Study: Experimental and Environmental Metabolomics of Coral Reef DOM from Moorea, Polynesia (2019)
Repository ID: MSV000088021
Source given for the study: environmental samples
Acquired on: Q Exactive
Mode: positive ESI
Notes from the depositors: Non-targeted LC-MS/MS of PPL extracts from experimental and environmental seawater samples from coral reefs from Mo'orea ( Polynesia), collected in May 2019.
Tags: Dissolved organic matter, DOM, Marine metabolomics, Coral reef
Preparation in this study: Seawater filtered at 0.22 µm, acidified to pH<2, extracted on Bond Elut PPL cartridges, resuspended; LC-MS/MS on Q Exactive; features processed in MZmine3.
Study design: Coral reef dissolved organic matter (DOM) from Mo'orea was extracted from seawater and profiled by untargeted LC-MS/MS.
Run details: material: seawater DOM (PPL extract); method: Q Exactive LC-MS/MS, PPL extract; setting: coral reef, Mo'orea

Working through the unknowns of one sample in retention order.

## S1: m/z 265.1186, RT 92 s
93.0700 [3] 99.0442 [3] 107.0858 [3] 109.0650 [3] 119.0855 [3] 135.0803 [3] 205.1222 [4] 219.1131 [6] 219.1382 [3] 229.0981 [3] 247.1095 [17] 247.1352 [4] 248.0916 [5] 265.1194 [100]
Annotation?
Mass differences fit NH3 to 248.0916, 2 H2O to 229.0981, CH2O2 to 219.1131. Ion formula C13H17N2O4+; adduct and structure open. (p = 0.97)

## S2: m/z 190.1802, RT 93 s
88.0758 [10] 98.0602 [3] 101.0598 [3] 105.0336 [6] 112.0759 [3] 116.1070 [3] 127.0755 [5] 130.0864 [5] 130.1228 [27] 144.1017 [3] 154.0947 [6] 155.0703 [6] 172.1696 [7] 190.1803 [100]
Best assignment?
Mass differences fit H2O to 172.1696. Fragment formulas: 172.1696 C10H22NO+, 130.1228 C7H16NO+, 116.1070 C6H14NO+, 101.0598 C5H9O2+, 88.0758 C4H10NO+. Ion C10H24NO2+, likely [M+H]+ of C10H23NO2; structure open. (p = 0.85)

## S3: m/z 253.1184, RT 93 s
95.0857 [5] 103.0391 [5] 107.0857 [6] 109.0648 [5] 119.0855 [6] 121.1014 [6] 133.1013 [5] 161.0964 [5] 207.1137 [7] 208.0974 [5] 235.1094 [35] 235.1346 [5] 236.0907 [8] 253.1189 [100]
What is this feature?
Mass differences fit CH3NO to 208.0974, CH2O2 to 207.1137. Peaks explained: 208.0974 C11H14NO3+, 207.1137 C11H15N2O2+, 121.1014 C9H13+, 119.0855 C9H11+, 107.0857 C8H11+, 95.0857 C7H11+. Ion formula probably C12H17N2O4+. (p = 0.51)
